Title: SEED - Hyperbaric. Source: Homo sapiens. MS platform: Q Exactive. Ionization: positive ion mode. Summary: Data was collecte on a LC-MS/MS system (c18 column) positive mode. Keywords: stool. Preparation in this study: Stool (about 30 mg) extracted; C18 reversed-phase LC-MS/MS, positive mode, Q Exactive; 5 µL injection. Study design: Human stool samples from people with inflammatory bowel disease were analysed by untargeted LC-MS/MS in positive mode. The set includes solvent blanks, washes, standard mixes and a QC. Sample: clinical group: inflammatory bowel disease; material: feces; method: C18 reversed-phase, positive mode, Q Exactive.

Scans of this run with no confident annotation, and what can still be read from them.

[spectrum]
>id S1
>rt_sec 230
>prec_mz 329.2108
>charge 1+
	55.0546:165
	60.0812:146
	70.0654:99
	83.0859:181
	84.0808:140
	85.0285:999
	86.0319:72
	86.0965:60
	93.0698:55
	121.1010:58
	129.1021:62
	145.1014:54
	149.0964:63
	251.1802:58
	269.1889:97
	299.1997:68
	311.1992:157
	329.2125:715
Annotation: Fragments with one fitting formula: 149.0964 C10H13O+, 145.1014 C11H13+, 129.1021 C6H13N2O+, 121.1010 C9H13+, 93.0698 C7H9+, 86.0965 C5H12N+, 85.0285 C4H5O2+, 84.0808 C5H10N+, 83.0859 C6H11+, 70.0654 C4H8N+, 60.0812 C3H10N+, 55.0546 C4H7+. Often a marker: 85.0285 (the acylcarnitine marker); isomers are possible.

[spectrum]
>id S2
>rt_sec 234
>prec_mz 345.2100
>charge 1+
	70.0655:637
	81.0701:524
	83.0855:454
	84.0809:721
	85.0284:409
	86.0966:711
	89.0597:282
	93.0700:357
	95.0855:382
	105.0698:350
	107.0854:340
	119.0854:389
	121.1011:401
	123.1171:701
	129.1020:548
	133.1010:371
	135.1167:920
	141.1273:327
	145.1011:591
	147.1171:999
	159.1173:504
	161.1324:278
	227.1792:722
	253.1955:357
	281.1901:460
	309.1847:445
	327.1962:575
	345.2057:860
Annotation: Fragments with one fitting formula: 161.1324 C12H17+, 159.1173 C12H15+, 147.1171 C11H15+, 145.1011 C11H13+, 141.1273 C9H17O+, 135.1167 C10H15+, 133.1010 C10H13+, 129.1020 C6H13N2O+, 123.1171 C9H15+, 121.1011 C9H13+, 119.0854 C9H11+, 107.0854 C8H11+, 105.0698 C8H9+, 95.0855 C7H11+, 93.0700 C7H9+, 89.0597 C4H9O2+, 86.0966 C5H12N+, 85.0284 C4H5O2+, 84.0809 C5H10N+, 83.0855 C6H11+, 81.0701 C6H9+, 70.0655 C4H8N+. Often a marker: 89.0597 (polyethylene glycol unit), 86.0966 (leucine or isoleucine immonium), 84.0809 (lysine or pipecolate immonium); isomers are possible.

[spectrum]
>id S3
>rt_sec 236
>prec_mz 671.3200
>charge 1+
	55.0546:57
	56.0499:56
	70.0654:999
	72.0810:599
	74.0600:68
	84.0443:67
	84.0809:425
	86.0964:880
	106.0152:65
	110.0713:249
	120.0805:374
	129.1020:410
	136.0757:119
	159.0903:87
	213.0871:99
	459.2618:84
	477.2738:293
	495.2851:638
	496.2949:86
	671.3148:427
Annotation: Fragments with one fitting formula: 136.0757 C8H10NO+, 129.1020 C6H13N2O+, 120.0805 C8H10N+, 110.0713 C5H8N3+, 86.0964 C5H12N+, 84.0809 C5H10N+, 84.0443 C4H6NO+, 74.0600 C3H8NO+, 72.0810 C4H10N+, 70.0654 C4H8N+, 56.0499 C3H6N+, 55.0546 C4H7+. Often a marker: 120.0805 (phenylalanine immonium), 110.0713 (histidine immonium), 86.0964 (leucine or isoleucine immonium); isomers are possible.

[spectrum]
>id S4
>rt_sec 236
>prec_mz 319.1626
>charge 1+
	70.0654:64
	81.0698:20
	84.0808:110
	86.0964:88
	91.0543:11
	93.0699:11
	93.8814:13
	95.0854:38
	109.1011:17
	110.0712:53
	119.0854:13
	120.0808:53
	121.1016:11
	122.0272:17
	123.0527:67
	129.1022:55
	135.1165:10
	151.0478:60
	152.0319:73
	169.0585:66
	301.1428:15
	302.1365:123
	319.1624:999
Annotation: Precursor loses NH3 to 302.1365. Ranked ion formulas (unconfirmed): C15H24N2NaO4+, score 0.68. If right, neutral C15H24N2O4, [M+Na]+. If C15H24N2NaO4+: main product ions: 302.1365 C15H21NNaO4+, 169.0585 C5H10N2NaO3+, 152.0319 C5H7NNaO3+, 151.0478 C5H8N2NaO2+, 135.1165 C10H15+, 129.1022 C6H13N2O+, 123.0527 C4H8N2NaO+, 121.1016 C9H13+, 120.0808 C8H10N+, 119.0854 C9H11+, 109.1011 C8H13+, 95.0854 C7H11+, 93.0699 C7H9+, 91.0543 C7H7+, 86.0964 C5H12N+, 84.0808 C5H10N+, 81.0698 C6H9+, 70.0654 C4H8N+.

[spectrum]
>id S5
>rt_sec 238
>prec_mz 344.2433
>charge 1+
	60.0812:167 (C3H10N+)
	67.0545:258 (C5H7+)
	81.0700:638 (C6H9+)
	85.0285:191 (C4H5O2+)
	123.1168:875 (C9H15+)
	124.1202:48
	141.1273:483 (C9H17O+)
	144.1019:58 (C7H14NO2+)
	145.0494:42 (C6H9O4+ loss of C12H25NO)
	285.1689:67 (C15H25O5+ loss of C3H9N)
	344.2434:999 (C18H34NO5+ precursor)
Annotation: C18H34NO5+; most likely C18H33NO5 as [M+H]+. No structure assigned. Estimated probability 0.86.

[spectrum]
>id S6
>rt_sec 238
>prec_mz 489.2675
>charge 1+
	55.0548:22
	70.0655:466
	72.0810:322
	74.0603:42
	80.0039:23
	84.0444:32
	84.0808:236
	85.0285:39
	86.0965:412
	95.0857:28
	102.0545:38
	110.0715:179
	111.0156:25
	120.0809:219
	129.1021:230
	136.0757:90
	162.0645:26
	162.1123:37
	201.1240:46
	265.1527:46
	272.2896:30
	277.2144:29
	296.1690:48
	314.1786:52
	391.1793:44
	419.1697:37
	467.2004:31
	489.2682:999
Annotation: Fragments with one fitting formula: 162.1123 C7H16NO3+, 136.0757 C8H10NO+, 129.1021 C6H13N2O+, 120.0809 C8H10N+, 110.0715 C5H8N3+, 102.0545 C4H8NO2+, 95.0857 C7H11+, 86.0965 C5H12N+, 85.0285 C4H5O2+, 84.0808 C5H10N+, 84.0444 C4H6NO+, 74.0603 C3H8NO+, 72.0810 C4H10N+, 70.0655 C4H8N+. Often a marker: 136.0757 (tyrosine immonium), 120.0809 (phenylalanine immonium), 110.0715 (histidine immonium); isomers are possible.

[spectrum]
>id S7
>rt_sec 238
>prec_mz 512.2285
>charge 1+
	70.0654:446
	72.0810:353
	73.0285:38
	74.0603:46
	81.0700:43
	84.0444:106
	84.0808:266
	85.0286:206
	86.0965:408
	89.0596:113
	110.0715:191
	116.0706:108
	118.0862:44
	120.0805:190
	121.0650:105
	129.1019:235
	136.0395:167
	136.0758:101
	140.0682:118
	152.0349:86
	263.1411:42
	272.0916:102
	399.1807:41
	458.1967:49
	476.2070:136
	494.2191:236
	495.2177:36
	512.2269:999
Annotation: Precursor loses H2O to 494.2191, 2 H2O to 476.2070, 3 H2O to 458.1967. Fragments with one fitting formula: 136.0758 C8H10NO+, 129.1019 C6H13N2O+, 121.0650 C8H9O+, 120.0805 C8H10N+, 118.0862 C5H12NO2+, 116.0706 C5H10NO2+, 110.0715 C5H8N3+, 89.0596 C4H9O2+, 86.0965 C5H12N+, 85.0286 C4H5O2+, 84.0808 C5H10N+, 84.0444 C4H6NO+, 81.0700 C6H9+, 74.0603 C3H8NO+, 73.0285 C3H5O2+, 72.0810 C4H10N+, 70.0654 C4H8N+. Often a marker: 136.0758 (tyrosine immonium), 120.0805 (phenylalanine immonium), 110.0715 (histidine immonium); isomers are possible. Ranked ion formulas (unconfirmed): C29H30N5O4+, score 0.33.

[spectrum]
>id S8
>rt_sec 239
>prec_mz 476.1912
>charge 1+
	69.0702:164 (C5H9+)
	70.0654:114 (C4H8N+)
	72.0812:75 (C4H10N+)
	84.0809:181 (C5H10N+)
	86.0965:337 (C5H12N+)
	112.0757:791 (C6H10NO+)
	129.1022:56
	141.0701:52 (C11H9+)
	149.0600:47 (C9H9O2+)
	164.1071:85 (C10H14NO+)
	169.0647:279 (C12H9O+)
	173.0595:107 (C11H9O2+)
	187.0754:159 (C12H11O2+)
	197.0598:157 (C13H9O2+)
	215.0703:999 (C13H11O3+)
	216.0739:80
	300.1588:818 (C18H22NO3+ loss of C6H8O6)
	301.1623:86
	476.1933:66 (C24H30NO9+ precursor)
Annotation: C24H30NO9+; most likely C24H29NO9 as [M+H]+. No structure assigned. Estimated probability 0.84.
